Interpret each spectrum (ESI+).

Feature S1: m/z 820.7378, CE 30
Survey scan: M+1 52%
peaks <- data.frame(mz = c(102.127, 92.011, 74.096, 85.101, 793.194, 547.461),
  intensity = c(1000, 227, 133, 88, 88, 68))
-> Tentative composition C51H98NO6+. RT = 23.1 min.
Peak formulas, by exact mass: 85.101: C6H13+

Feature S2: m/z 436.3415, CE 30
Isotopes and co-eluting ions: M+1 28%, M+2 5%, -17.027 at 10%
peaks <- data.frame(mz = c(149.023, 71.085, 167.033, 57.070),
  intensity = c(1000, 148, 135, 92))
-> Ion C26H46NO4+, likely [M+NH4]+ of C26H42O4; structure open. Likely class: Benzene and substituted derivatives. RT = 23.1 min.
Candidates for C26H42O4 [M+NH4]+, with the chance of each: 0.11 Dinonyl phthalate, CCCCCCCCCOC(=O)c1ccccc1C(=O)OCCCCCCCCC; 0.05 Octyl decyl phthalate, CCCCCCCCCCOC(=O)c1ccccc1C(=O)OCCCCCCCC; 0.04 1-O-heptyl 2-O-undecyl benzene-1,2-dicarboxylate, CCCCCCCCCCCOC(=O)c1ccccc1C(=O)OCCCCCCC; 0.03 bis(2-ethylheptyl) benzene-1,2-dicarboxylate, CCCCCC(CC)COC(=O)c1ccccc1C(=O)OCC(CC)CCCCC; 0.77 none of these
Peak formulas, by exact mass: 167.033: C8H7O4+; 149.023: C8H5O3+; 71.085: C5H11+; 57.070: C4H9+

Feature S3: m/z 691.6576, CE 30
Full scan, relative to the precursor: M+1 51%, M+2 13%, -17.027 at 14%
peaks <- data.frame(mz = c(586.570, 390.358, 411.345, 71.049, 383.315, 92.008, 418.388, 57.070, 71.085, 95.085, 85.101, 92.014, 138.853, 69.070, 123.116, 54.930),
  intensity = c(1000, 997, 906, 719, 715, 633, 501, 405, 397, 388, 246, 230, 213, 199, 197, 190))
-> Small ions: 123.116 C9H15+, 95.085 C7H11+, 85.101 C6H13+, 71.085 C5H11+, 71.049 C4H7O+, 69.070 C5H9+, 57.070 C4H9+. RT = 23.1 min

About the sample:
Species: Mus musculus
Instrument: Thermo Q Exactive Orbitrap
Treatment: iso-FA 16:0[D7] tracer
Genotype: Bckdha knockout
Cobalamin: 500 nM
Strain: 3T3-L1
Material: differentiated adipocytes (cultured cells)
Dose: 100 uM
Time: 96 h
Project: Quantifying acyl-chain diversity in isobaric compound lipids containing monomethyl branched-chain fatty acids
